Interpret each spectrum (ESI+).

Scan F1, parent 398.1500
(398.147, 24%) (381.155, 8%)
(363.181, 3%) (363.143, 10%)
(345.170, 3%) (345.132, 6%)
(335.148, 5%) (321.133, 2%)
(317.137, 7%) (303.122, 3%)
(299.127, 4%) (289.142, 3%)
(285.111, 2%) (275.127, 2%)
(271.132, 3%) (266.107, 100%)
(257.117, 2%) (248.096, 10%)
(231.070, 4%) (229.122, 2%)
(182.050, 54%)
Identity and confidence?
[M+H]+ of C16H23N5O5S; a weak lead is 2-Methylthioribosyl-trans-zeatin, CSc1nc(NCC=C(C)CO)c2ncn(C3OC(CO)C(O)C3O)c2n1 or something close to it. Elutes at 304 s.
Candidates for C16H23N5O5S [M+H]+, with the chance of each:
  2-Methylthioribosyl-trans-zeatin, CSc1nc(NCC=C(C)CO)c2ncn(C3OC(CO)C(O)C3O)c2n1 27%
  none of these 73%
Peak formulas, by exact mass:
  182.050: C6H8N5S+
  248.096: C11H14N5S+
  266.107: C11H16N5OS+
  398.147: C16H24N5O5S+ (precursor)

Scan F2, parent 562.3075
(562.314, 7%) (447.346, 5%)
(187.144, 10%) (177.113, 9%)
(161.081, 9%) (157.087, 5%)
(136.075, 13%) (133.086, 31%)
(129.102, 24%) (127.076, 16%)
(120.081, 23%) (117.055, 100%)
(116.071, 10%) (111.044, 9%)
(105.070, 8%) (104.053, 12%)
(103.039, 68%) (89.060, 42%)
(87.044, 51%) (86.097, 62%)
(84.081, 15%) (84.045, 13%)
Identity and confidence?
Tentative composition C23H48NO14+. Another ion of the same compound would help confirm this. Elutes at 305 s.
Peak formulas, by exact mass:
  87.044: C4H7O2+
  89.060: C4H9O2+
  103.039: C4H7O3+
  105.070: C8H9+
  111.044: C6H7O2+
  117.055: C5H9O3+
  127.076: C7H11O2+
  133.086: C6H13O3+
  157.087: C8H13O3+
  161.081: C7H13O4+
  177.113: C8H17O4+

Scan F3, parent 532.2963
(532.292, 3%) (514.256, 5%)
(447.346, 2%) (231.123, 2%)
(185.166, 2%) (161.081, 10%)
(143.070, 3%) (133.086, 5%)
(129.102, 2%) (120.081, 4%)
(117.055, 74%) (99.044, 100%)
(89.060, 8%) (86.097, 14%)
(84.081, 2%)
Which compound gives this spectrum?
[M+NH4]+ of C22H42O13; a weak lead is O=C(O)CCOCCOCCOCCOCCOCCOCCOCCOCCOCCC(=O)O or something close to it. Class: Carboxylic acids and derivatives. Elutes at 308 s.
Candidates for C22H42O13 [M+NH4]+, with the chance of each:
  O=C(O)CCOCCOCCOCCOCCOCCOCCOCCOCCOCCC(=O)O 38%
  O=C(CCOCCC(=O)OCCOCCOCCOCCO)OCCOCCOCCOCCO (in silico) 5%
  none of these 57%
Peak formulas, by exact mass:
  89.060: C4H9O2+
  99.044: C5H7O2+
  117.055: C5H9O3+
  133.086: C6H13O3+
  161.081: C7H13O4+
  532.292: C22H46NO13+ (precursor)

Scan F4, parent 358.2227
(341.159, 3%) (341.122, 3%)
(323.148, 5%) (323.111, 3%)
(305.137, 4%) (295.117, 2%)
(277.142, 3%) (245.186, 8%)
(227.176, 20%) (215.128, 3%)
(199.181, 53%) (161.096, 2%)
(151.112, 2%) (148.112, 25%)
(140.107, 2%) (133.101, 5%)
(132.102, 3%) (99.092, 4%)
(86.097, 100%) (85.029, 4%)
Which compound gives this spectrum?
Ion C18H32NO6+, likely [M+H]+ of C18H31NO6; structure open. Class: Fatty Acyls. This scan alone may not settle the call. Elutes at 308 s.
Peak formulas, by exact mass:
  85.029: C4H5O2+
  86.097: C5H12N+
  133.101: C10H13+
  148.112: C10H14N+

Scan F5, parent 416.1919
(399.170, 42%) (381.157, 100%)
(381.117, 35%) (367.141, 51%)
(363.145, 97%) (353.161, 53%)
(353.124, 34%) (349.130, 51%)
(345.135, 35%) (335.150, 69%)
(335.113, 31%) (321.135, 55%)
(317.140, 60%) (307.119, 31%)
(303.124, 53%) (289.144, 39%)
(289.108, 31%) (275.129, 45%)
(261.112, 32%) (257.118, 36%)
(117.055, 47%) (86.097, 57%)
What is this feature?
The ion is C19H30NO9+. Elutes at 309 s.

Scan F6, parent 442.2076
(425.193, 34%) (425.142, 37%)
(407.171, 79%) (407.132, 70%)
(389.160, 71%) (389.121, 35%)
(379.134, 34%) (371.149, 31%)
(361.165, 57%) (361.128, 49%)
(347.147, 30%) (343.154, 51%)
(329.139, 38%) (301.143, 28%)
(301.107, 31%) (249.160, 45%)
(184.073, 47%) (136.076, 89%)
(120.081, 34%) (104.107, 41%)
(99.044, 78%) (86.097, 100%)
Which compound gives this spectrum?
Precursor loses H2O + NH3 to 407.171. Fragments with one fitting formula: 136.076 C8H10NO+, 120.081 C8H10N+, 104.107 C5H14NO+, 99.044 C5H7O2+, 86.097 C5H12N+. Often a marker: 136.076 (tyrosine immonium), 120.081 (phenylalanine immonium), 104.107 (choline); isomers are possible. Formula candidates: C21H32NO9+ (score 0.44, explains 65%). Elutes at 310 s.

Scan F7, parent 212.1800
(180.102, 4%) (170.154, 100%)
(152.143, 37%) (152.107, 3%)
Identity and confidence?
Unassigned. Elutes at 313 s.

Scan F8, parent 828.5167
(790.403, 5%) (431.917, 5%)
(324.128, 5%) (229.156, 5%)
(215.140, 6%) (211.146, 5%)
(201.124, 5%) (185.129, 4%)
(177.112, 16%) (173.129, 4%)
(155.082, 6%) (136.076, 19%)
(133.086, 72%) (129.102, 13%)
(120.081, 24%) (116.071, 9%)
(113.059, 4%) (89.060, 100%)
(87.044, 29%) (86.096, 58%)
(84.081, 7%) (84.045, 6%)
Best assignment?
Tentative composition C36H78NO19+. Class: Organooxygen compounds. This scan alone may not settle the call. Elutes at 313 s.
Peak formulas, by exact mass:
  87.044: C4H7O2+
  89.060: C4H9O2+
  113.059: C6H9O2+
  133.086: C6H13O3+
  177.112: C8H17O4+

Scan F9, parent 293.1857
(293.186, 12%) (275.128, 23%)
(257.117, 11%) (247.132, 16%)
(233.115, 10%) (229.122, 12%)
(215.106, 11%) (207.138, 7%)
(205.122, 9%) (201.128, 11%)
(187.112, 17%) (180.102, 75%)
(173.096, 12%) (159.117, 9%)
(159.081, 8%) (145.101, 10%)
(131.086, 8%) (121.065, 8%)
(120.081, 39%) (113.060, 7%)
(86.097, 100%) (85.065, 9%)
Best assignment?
[M+H]+ of C16H24N2O3; a weak lead is COC(=O)C(Cc1ccccc1)NC(=O)C(N)CC(C)C or something close to it. Class: Carboxylic acids and derivatives. Elutes at 316 s.
Candidates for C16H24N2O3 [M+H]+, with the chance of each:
  COC(=O)C(Cc1ccccc1)NC(=O)C(N)CC(C)C 39%
  none of these 61%
Peak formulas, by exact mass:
  85.065: C5H9O+
  86.097: C5H12N+
  113.060: C6H9O2+
  120.081: C8H10N+
  121.065: C8H9O+
  131.086: C10H11+
  145.101: C11H13+
  159.081: C11H11O+
  159.117: C12H15+
  173.096: C12H13O+
  180.102: C10H14NO2+
  187.112: C13H15O+
  201.128: C14H17O+ (C2H8N2O2 lost)
  205.122: C13H17O2+ (C3H8N2O lost)
  207.138: C13H19O2+ (C3H6N2O lost)
  215.106: C14H15O2+ (C2H10N2O lost)
  229.122: C15H17O2+ (CH8N2O lost)
  247.132: C15H19O3+ (CH6N2 lost)
  293.186: C16H25N2O3+ (precursor)

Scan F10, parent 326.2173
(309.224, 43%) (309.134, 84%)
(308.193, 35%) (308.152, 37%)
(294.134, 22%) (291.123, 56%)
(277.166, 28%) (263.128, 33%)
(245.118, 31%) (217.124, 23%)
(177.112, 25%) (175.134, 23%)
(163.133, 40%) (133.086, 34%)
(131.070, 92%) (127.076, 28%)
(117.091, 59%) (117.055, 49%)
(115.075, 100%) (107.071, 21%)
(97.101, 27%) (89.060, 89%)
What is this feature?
Fragments with one fitting formula: 163.133 C8H19O3+, 133.086 C6H13O3+, 117.091 C6H13O2+, 117.055 C5H9O3+, 115.075 C6H11O2+, 107.071 C4H11O3+, 97.101 C7H13+, 89.060 C4H9O2+. Often a marker: 133.086 (polyethylene glycol unit), 89.060 (polyethylene glycol unit); isomers are possible. Formula candidates: C14H32NO7+ (score 0.17, explains 54%). Elutes at 317 s.

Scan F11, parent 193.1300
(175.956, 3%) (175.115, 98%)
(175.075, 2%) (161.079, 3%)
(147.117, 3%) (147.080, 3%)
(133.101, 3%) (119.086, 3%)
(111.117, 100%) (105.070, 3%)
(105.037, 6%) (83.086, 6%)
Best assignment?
Fragments with one fitting formula: 111.117 C8H15+, 83.086 C6H11+. Elutes at 318 s.

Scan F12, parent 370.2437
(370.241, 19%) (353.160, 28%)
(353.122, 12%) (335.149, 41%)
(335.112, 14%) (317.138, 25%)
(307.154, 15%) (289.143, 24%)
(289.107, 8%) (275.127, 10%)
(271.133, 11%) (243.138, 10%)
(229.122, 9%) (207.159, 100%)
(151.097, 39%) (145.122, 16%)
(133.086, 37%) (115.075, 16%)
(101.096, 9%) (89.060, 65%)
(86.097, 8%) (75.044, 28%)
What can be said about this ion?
Tentative composition C16H36NO8+. Elutes at 318 s.
Peak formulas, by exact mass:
  75.044: C3H7O2+
  86.097: C5H12N+
  89.060: C4H9O2+
  101.096: C6H13O+
  115.075: C6H11O2+
  133.086: C6H13O3+
  145.122: C8H17O2+
  151.097: C6H15O4+
  207.159: C10H23O4+
  370.241: C16H36NO8+ (precursor)

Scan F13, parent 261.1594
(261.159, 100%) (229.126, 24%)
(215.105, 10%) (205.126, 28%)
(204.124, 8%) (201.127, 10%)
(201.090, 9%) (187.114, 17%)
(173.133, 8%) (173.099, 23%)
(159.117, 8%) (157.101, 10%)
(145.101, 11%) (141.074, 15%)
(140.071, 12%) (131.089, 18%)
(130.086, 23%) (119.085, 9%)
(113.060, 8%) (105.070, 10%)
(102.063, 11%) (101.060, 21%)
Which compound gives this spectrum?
Tentative composition C15H21N2O2+. Another ion of the same compound would help confirm this. Elutes at 318 s.
Peak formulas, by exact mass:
  101.060: C5H9O2+
  105.070: C8H9+
  113.060: C6H9O2+
  119.085: C9H11+
  130.086: C6H12NO2+
  140.071: C7H10NO2+
  145.101: C11H13+
  157.101: C12H13+
  159.117: C12H15+
  173.133: C13H17+ (C2H4N2O2 lost)
  201.127: C14H17O+ (CH4N2O lost)
  261.159: C15H21N2O2+ (precursor)

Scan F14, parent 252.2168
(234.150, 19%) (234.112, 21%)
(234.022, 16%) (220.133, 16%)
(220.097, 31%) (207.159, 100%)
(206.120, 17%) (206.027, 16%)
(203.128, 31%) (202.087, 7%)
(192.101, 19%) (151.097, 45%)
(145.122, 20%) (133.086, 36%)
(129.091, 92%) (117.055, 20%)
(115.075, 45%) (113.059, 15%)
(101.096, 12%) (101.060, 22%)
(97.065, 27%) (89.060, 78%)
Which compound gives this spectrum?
Ion C12H30NO4+, likely [M+NH4]+ of C12H26O4; structure open. Class: Organooxygen compounds. This scan alone may not settle the call. Elutes at 319 s.
Peak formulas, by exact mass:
  89.060: C4H9O2+
  97.065: C6H9O+
  101.060: C5H9O2+
  101.096: C6H13O+
  113.059: C6H9O2+
  115.075: C6H11O2+
  117.055: C5H9O3+
  129.091: C7H13O2+
  133.086: C6H13O3+
  151.097: C6H15O4+
  207.159: C10H23O4+ (C2H7N lost)

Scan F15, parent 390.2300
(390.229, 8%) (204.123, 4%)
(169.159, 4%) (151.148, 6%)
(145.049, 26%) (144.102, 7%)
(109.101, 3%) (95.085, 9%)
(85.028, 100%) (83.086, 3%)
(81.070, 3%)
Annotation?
Tentative composition C22H32NO5+. Elutes at 319 s.
Peak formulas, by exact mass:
  85.028: C4H5O2+
  95.085: C7H11+
  144.102: C7H14NO2+
  145.049: C6H9O4+
  151.148: C11H19+
  169.159: C11H21O+
  390.229: C22H32NO5+ (precursor)

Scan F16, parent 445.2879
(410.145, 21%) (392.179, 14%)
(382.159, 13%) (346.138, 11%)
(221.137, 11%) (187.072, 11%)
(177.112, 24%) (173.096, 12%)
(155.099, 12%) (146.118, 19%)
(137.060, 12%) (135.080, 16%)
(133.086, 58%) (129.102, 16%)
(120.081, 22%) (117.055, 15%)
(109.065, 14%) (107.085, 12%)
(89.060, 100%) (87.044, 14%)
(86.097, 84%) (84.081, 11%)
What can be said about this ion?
Fragments with one fitting formula: 146.118 C7H16NO2+, 137.060 C8H9O2+, 135.080 C9H11O+, 133.086 C6H13O3+, 129.102 C6H13N2O+, 120.081 C8H10N+, 117.055 C5H9O3+, 109.065 C7H9O+, 107.085 C8H11+, 89.060 C4H9O2+, 87.044 C4H7O2+, 86.097 C5H12N+, 84.081 C5H10N+. Often a marker: 133.086 (polyethylene glycol unit), 120.081 (phenylalanine immonium), 89.060 (polyethylene glycol unit); isomers are possible. Elutes at 319 s.

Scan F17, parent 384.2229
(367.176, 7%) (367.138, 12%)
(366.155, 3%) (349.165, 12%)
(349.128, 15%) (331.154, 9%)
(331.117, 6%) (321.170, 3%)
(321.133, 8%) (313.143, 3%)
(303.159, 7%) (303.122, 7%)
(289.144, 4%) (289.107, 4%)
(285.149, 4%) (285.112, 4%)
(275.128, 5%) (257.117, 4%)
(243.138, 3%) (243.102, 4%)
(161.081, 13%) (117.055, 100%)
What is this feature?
Ion C16H34NO9+, likely [M+NH4]+ of C16H30O9; structure open. Elutes at 321 s.
Peak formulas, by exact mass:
  117.055: C5H9O3+
  161.081: C7H13O4+

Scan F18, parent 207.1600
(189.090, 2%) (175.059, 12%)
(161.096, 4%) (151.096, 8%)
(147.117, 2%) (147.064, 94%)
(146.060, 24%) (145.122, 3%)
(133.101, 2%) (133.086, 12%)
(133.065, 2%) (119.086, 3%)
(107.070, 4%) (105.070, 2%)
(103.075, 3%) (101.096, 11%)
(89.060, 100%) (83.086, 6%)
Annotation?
[M+H]+ of C10H22O4; a weak lead is Triethylene glycol monobutyl ether, CCCCOCCOCCOCCO or something close to it. Some main peaks are unassigned, so the spectrum may be mixed. Elutes at 322 s.

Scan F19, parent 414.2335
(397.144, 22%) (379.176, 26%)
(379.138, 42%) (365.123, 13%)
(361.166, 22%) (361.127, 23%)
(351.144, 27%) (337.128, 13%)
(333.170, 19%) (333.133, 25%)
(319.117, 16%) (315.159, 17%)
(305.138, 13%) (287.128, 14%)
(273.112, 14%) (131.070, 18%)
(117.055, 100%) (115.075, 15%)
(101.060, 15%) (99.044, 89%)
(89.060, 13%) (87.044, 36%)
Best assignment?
Tentative composition C17H36NO10+. This scan alone may not settle the call. Some main peaks are unassigned, so the spectrum may be mixed. Elutes at 327 s.

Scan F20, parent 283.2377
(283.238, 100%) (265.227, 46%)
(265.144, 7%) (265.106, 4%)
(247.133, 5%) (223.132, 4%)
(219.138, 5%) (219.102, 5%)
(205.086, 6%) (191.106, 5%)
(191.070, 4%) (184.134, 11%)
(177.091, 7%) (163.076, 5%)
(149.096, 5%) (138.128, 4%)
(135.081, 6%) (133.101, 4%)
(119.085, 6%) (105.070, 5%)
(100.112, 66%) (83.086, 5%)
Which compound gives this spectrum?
Ion C16H31N2O2+, likely [M+H]+ of C16H30N2O2; structure open. This scan alone may not settle the call. Elutes at 329 s.
Candidates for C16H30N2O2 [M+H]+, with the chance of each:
  1,8-diazacyclooctadecane-9,18-dione, O=C1CCCCCCCCC(=O)NCCCCCCN1 41%
  none of these 59%
Peak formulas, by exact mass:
  83.086: C6H11+
  100.112: C6H14N+
  105.070: C8H9+
  119.085: C9H11+
  133.101: C10H13+
  135.081: C9H11O+
  138.128: C9H16N+
  149.096: C10H13O+
  184.134: C10H18NO2+ (C6H13N lost)
  265.227: C16H29N2O+ (H2O lost)
  283.238: C16H31N2O2+ (precursor)

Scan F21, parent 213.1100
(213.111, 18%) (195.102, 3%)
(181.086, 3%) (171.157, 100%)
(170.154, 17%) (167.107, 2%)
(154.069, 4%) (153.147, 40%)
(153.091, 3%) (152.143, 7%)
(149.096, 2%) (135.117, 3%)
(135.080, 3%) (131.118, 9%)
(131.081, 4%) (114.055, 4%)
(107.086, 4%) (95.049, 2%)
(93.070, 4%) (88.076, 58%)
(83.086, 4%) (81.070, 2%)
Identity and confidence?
Fragments with one fitting formula: 131.118 C6H15N2O+, 88.076 C4H10NO+. Elutes at 329 s.

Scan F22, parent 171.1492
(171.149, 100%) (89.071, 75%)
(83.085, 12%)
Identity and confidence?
Ion C9H19N2O+, likely [M+H]+ of C9H18N2O; structure open. Elutes at 331 s.
Candidates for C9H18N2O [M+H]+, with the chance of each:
  2-amino-N-cyclohexylpropanamide, CC(N)C(=O)NC1CCCCC1 8%
  2-(methylamino)-N-(1-methylcyclopentyl)acetamide, CNCC(=O)NC1(C)CCCC1 4%
  1-Cyclohexyl-3-ethylurea, CCNC(=O)NC1CCCCC1 4%
  none of these 84%
Peak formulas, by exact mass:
  83.085: C6H11+ (C3H8N2O lost)
  89.071: C3H9N2O+ (C6H10 lost)
  171.149: C9H19N2O+ (precursor)

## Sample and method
Source given for the study: environmental samples
Mass spectrometer: Q Exactive
Setting: coral reef, Moorea
Material: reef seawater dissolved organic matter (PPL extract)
Extract: solid-phase extraction (PPL)
Title: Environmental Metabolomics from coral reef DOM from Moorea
